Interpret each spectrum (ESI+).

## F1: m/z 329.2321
{"x": [95.0499,99.0789,109.1017,125.0946,139.1113,155.1063,157.1217,161.0952,171.1016,173.1176,193.1217,211.1318,212.1364,275.2023,293.2115,294.2145,311.2216,312.2250], "relInt": [10,14,13,11,14,28,46,9,12,12,16,55,10,24,100,27,91,21], "label": ["C6H7O+","","C8H13+","","C9H15O+","C9H15O2+","C9H17O2+","C11H13O+","C9H15O3+","C9H17O3+","","C12H19O3+","","C18H27O2+ (loss of 3 H2O)","C18H29O3+ (loss of 2 H2O)","","C18H31O4+ (loss of H2O)",""]}
Annotation: C18H33O5+; most likely C18H32O5 as [M+H]+. No structure assigned. (p = 0.82). Observed at 4.7 min.

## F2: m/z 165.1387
{"x": [82.0612,93.0678,95.0859,96.0806,96.1220,97.1021,105.0714,111.1170,116.0951,121.1012,124.0847,125.0881,138.1278,139.1127,147.1124,149.0769,156.1347,165.1373], "relInt": [14,22,15,51,16,18,19,77,17,21,22,21,100,17,15,17,14,46], "label": ["","","C7H11+ (loss of C3H6N2)","C6H10N+ (loss of C4H7N)","","C7H13+ (loss of C3H4N2)","","C8H15+ (loss of C2H2N2)","","C9H13+ (loss of CH4N2)","","","C9H16N+ (loss of HCN)","","","","","C10H17N2+ (precursor)"]}
Annotation: Tentative composition C10H17N2+. (p = 0.68). Observed at 4.6 min.
Candidates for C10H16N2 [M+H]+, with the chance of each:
  1-isocyano-4-(isocyanomethyl)heptane, [C-]#[N+]CCCC(CCC)C[N+]#[C-] 8%
  decanedinitrile, N#CCCCCCCCCC#N 4%
  2,5-diisocyano-2,4-dimethylhexane, [C-]#[N+]C(C)C(C)CC(C)(C)[N+]#[C-] 3%
  other 85%

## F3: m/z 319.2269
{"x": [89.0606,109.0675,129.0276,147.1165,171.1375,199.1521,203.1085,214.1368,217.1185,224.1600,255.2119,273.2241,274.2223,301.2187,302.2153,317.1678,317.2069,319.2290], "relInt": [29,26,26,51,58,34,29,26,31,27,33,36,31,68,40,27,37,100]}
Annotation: The ion is C20H31O3+. Observed at 5.1 min.

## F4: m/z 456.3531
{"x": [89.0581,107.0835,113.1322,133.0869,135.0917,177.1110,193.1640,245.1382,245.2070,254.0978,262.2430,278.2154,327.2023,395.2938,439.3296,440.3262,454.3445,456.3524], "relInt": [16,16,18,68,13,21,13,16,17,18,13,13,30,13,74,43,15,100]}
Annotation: Tentative composition C22H50NO8+. Another ion of the same compound would help confirm this. Observed at 5.5 min.

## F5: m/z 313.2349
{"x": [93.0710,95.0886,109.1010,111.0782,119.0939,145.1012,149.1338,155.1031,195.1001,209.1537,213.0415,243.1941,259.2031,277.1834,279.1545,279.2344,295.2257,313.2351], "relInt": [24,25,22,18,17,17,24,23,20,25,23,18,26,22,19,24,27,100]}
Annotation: Tentative composition C18H33O4+. Another ion of the same compound would help confirm this. Some main peaks are unassigned, so the spectrum may be mixed. Observed at 5.4 min.

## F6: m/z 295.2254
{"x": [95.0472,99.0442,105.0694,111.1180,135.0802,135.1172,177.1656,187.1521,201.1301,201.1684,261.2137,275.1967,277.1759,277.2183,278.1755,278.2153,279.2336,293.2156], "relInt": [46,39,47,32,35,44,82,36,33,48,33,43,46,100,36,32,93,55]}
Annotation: Tentative composition C18H31O3+. Some main peaks are unassigned, so the spectrum may be mixed. Observed at 5.3 min.

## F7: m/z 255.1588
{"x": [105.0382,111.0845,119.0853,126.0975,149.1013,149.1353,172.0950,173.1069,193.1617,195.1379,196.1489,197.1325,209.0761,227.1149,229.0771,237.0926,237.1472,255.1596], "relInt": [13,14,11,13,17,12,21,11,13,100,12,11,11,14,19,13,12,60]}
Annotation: Tentative composition C14H23O4+. Observed at 4.8 min.

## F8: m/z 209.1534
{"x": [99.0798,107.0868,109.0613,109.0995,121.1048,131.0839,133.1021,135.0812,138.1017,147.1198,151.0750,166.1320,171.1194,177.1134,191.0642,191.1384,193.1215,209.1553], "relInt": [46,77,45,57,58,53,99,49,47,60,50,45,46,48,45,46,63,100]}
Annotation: The ion is C13H21O2+. Some main peaks are unassigned, so the spectrum may be mixed. Observed at 5.6 min.

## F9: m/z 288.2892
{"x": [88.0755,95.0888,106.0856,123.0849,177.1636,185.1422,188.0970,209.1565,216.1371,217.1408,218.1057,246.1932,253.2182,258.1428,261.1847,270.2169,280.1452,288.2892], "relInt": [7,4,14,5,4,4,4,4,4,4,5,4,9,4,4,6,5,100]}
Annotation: Tentative composition C17H38NO2+. Observed at 5.1 min.

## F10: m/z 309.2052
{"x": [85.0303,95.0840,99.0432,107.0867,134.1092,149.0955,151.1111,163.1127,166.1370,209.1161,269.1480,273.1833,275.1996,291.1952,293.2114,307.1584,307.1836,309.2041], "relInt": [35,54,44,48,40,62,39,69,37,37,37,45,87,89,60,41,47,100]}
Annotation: The ion is C18H29O4+. Observed at 5.0 min.

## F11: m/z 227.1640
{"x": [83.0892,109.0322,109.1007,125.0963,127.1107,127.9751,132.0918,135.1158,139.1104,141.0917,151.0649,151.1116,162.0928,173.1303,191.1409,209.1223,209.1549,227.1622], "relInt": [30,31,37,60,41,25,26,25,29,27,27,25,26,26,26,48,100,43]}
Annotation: Tentative composition C13H23O3+. Observed at 5.1 min.

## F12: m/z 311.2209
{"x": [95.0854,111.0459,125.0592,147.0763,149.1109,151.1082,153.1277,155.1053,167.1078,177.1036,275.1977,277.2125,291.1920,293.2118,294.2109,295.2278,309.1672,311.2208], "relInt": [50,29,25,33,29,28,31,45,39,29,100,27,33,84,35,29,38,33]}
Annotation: Tentative composition C18H31O4+. Some main peaks are unassigned, so the spectrum may be mixed. Observed at 5.3 min.

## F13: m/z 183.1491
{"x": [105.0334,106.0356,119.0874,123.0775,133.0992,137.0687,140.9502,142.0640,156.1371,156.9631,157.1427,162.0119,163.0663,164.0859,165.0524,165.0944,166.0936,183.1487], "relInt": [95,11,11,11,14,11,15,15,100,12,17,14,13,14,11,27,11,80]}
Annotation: Tentative composition C10H19N2O+. The call may need more than this one scan. Observed at 5.4 min.

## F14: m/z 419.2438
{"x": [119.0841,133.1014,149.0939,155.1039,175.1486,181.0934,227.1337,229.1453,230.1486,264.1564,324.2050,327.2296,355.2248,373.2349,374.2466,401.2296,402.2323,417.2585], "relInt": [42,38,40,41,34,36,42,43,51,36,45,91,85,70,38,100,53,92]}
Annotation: Tentative composition C24H35O6+. Observed at 5.3 min.

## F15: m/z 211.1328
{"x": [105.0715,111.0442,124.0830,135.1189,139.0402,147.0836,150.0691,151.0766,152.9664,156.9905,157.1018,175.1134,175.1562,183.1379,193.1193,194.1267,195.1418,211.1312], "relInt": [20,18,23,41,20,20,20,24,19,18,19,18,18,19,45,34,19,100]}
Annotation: Tentative composition C12H19O3+. Observed at 4.8 min.

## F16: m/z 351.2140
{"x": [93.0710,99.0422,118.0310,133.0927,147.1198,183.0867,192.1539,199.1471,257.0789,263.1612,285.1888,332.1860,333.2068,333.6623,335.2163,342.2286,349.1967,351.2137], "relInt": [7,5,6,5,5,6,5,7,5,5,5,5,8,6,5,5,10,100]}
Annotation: Tentative composition C18H32NaO5+. Another ion of the same compound would help confirm this. Observed at 4.7 min.

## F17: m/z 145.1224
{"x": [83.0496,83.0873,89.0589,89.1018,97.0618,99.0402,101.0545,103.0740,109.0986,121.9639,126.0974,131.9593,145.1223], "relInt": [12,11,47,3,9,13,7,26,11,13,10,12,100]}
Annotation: C8H17O2+; most likely C8H16O2 as [M+H]+. No structure assigned. Observed at 4.9 min.

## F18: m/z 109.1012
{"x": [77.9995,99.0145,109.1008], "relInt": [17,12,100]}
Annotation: Tentative composition C8H13+. May be an in-source fragment. Observed at 4.6 min.

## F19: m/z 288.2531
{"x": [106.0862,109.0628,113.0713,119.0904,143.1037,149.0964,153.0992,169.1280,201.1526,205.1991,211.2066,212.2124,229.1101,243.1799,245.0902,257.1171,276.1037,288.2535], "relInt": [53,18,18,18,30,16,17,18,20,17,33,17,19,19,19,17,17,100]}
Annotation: Tentative composition C16H34NO3+. Some main peaks are unassigned, so the spectrum may be mixed. Observed at 5.6 min.

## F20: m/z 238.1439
{"x": [99.1174,105.0364,113.0607,131.0862,136.1109,137.0934,149.0613,155.1452,178.1232,179.1259,180.0543,181.0213,204.0815,214.0350,219.1698,221.1018,221.1568,238.1441], "relInt": [3,3,3,3,5,4,9,3,58,7,3,3,3,4,4,3,3,100], "label": ["C7H15+","","C6H9O2+","C10H11+","C9H14N+","","","","C11H16NO+ (loss of C2H4O2)","","","","","","","","","C13H20NO3+ (precursor)"]}
Annotation: Tentative composition C13H20NO3+. (p = 0.57). Observed at 4.7 min.

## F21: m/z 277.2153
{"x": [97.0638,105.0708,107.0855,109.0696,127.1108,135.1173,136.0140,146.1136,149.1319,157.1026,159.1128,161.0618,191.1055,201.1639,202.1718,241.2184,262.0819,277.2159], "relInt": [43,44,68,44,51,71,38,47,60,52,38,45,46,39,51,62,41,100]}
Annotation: Tentative composition C18H29O2+. Some main peaks are unassigned, so the spectrum may be mixed. Observed at 5.6 min.

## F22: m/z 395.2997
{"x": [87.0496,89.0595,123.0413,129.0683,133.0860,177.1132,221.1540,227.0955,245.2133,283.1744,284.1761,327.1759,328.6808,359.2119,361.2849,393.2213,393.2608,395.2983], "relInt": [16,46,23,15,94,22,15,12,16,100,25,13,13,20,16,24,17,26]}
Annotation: Tentative composition C20H43O7+. A better scan would help confirm this. Some main peaks are unassigned, so the spectrum may be mixed. Observed at 5.5 min.

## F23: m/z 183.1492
{"x": [84.9607,85.0671,107.0506,135.0790,139.0659,141.9571,142.0664,143.1063,144.1068,155.0734,156.1386,157.1434,159.9687,165.0907,167.1149,170.0549,172.0674,183.1493], "relInt": [10,7,7,8,7,7,8,28,7,7,100,14,7,7,8,8,8,56], "label": ["","","","","","","","","","","C9H18NO+ (loss of HCN)","","","","","","","C10H19N2O+ (precursor)"]}
Annotation: Tentative composition C10H19N2O+. A better scan would help confirm this. (p = 0.77). Observed at 4.8 min.

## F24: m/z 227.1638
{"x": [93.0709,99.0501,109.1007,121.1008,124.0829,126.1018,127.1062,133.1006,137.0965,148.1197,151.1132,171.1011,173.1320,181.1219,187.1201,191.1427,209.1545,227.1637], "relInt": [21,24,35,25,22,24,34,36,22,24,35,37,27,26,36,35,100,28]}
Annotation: The ion is C13H23O3+. Observed at 4.6 min.

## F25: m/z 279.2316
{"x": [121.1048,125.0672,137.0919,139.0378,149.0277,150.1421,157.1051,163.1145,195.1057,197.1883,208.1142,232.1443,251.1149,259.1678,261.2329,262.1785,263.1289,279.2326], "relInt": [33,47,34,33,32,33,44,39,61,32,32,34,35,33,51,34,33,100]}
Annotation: Tentative composition C18H31O2+. May be an in-source fragment. Some main peaks are unassigned, so the spectrum may be mixed. Observed at 5.2 min.

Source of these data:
Source given for the study: environmental samples
Mass spectrometer: maXis
Material: house surface swab
Setting: houses along an urbanization gradient, Amazon
Title: Amazon urbanization - housing analysis
Repository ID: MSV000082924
